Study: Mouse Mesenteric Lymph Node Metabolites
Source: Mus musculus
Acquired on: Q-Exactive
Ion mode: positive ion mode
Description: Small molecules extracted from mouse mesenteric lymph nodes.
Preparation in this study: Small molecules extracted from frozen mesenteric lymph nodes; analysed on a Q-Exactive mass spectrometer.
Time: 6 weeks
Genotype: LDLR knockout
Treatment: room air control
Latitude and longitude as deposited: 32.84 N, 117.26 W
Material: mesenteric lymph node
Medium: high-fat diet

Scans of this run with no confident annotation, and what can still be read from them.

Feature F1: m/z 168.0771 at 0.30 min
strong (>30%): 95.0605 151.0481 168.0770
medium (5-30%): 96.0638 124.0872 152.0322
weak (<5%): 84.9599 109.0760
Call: Neutral losses: CO2 to 124.0872. By mass alone: 95.0605 C5H7N2+.

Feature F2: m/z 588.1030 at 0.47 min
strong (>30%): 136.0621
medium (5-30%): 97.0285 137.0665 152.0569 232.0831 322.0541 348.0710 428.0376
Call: Tentatively CCOC1OC(COP(=O)(O)OP(=O)(O)OCC2OC(n3cnc4c(N)ncnc43)C(O)C2O)C(O)C1O or a related isomer (C17H27N5O14P2, [M+H]+). Likely class: Purine nucleotides. Confidence 0.67.
Structure candidates for C17H27N5O14P2 [M+H]+, most likely first: CCOC1OC(COP(=O)(O)OP(=O)(O)OCC2OC(n3cnc4c(N)ncnc43)C(O)C2O)C(O)C1O, p=0.67; Nc1ncnc2c1ncn2C1OC(COP(=O)(O)OP(=O)(O)OC2CC(CO)C(O)C(O)C2O)C(O)C1O, p=0.03; other, p=0.30
Annotated peaks: 97.0285: C5H5O2+

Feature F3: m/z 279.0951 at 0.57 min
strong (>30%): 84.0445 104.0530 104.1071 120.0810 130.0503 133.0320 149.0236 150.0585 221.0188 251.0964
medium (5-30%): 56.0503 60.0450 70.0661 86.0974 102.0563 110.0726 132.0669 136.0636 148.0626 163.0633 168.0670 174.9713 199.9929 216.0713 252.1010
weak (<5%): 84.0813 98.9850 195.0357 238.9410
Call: By mass alone: 130.0503 C5H8NO3+, 120.0810 C8H10N+, 104.1071 C5H14NO+, 102.0563 C4H8NO2+, 86.0974 C5H12N+, 84.0445 C4H6NO+, 70.0661 C4H8N+, 60.0450 C2H6NO+, 56.0503 C3H6N+.

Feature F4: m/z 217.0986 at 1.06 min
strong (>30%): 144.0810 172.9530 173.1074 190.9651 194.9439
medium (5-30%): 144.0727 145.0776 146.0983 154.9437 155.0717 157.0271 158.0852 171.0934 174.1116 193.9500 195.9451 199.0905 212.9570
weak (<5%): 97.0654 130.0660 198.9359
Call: Ion formula C12H13N2O2+; adduct and structure open. Some main peaks are unassigned, so the spectrum may be mixed.

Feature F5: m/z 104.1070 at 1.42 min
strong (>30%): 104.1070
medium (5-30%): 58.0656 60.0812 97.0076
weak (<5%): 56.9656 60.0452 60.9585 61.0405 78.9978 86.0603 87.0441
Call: [M]+ of C5H14NO, probably Choline, C[N+](C)(C)CCO. Likely class: Organonitrogen compounds. A better scan would help confirm this. Confidence 0.88.
Structure candidates for C5H14NO [M]+, most likely first: Choline, C[N+](C)(C)CCO, p=0.88; other, p=0.12
Annotated peaks: 104.1070: C5H14NO+ precursor; 60.0812: C3H10N+ protonated trimethylamine; 60.0452: C2H6NO+; 58.0656: C3H8N+ dimethyliminium

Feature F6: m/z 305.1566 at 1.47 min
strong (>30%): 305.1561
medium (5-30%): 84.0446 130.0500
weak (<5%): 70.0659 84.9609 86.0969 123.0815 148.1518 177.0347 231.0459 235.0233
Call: By mass alone: 130.0500 C5H8NO3+, 86.0969 C5H12N+, 84.0446 C4H6NO+, 70.0659 C4H8N+.

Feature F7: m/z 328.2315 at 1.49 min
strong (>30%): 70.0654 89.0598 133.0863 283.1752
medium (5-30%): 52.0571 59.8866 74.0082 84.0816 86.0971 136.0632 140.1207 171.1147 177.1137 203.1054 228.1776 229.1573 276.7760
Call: Tentative composition C14H34NO7+. A better scan would help confirm this. Confidence 0.75.
Annotated peaks: 283.1752: C12H27O7+; 177.1137: C8H17O4+; 133.0863: C6H13O3+; 89.0598: C4H9O2+

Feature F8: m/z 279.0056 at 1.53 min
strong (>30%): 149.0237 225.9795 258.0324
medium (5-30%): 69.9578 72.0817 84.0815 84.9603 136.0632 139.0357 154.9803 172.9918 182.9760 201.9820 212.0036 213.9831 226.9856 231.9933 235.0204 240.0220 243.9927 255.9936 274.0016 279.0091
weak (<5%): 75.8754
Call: By mass alone: 72.0817 C4H10N+.

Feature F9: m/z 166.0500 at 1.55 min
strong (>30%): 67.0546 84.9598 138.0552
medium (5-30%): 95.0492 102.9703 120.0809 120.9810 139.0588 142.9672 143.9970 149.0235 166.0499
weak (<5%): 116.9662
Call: Tentative composition C8H8NO3+. The call may need more than this one scan. Confidence 0.72.
Annotated peaks: 166.0499: C8H8NO3+ precursor; 149.0235: C8H5O3+; 138.0552: C7H8NO2+; 95.0492: C6H7O+; 67.0546: C5H7+

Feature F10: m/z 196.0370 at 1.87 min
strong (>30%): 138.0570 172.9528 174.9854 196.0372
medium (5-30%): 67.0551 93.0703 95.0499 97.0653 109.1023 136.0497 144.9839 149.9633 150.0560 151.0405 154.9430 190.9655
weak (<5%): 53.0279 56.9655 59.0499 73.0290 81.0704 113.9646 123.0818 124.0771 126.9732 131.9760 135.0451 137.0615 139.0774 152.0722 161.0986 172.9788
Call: By mass alone: 73.0290 C3H5O2+, 59.0499 C3H7O+.

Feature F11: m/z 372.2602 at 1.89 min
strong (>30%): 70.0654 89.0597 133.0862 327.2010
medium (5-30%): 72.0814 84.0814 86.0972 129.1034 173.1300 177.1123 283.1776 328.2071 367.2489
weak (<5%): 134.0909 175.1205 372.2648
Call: Tentative composition C16H38NO8+. Likely class: Organooxygen compounds. Confidence 0.87.
Annotated peaks: 327.2010: C14H31O8+; 177.1123: C8H17O4+; 133.0862: C6H13O3+; 89.0597: C4H9O2+

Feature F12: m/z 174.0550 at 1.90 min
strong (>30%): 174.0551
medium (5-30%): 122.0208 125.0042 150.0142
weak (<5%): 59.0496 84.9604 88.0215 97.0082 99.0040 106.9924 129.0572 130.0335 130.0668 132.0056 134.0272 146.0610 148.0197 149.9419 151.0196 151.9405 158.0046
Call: Tentative composition C10H8NO2+. The call may need more than this one scan.

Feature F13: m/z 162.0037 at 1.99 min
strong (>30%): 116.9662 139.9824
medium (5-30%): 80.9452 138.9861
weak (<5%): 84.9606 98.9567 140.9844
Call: Reads as inorganic or metal-containing ion. Confidence 0.80.

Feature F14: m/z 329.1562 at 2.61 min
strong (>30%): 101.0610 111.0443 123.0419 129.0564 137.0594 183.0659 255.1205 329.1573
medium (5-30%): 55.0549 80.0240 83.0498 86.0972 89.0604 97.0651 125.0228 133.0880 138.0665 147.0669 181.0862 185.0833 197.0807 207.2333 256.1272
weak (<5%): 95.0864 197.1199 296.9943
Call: By mass alone: 101.0610 C5H9O2+, 95.0864 C7H11+, 89.0604 C4H9O2+, 86.0972 C5H12N+, 55.0549 C4H7+.

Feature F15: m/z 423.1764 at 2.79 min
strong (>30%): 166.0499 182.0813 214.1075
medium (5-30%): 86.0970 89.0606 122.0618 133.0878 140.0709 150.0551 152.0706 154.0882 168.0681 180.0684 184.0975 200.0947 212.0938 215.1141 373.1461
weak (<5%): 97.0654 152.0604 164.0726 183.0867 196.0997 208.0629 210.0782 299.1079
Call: By mass alone: 89.0606 C4H9O2+, 86.0970 C5H12N+.

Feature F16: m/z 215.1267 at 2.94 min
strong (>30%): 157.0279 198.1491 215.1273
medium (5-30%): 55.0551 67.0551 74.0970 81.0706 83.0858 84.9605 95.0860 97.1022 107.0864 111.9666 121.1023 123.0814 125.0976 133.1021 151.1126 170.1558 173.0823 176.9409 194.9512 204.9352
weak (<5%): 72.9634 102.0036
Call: Tentative composition C11H19O4+. The call may need more than this one scan.
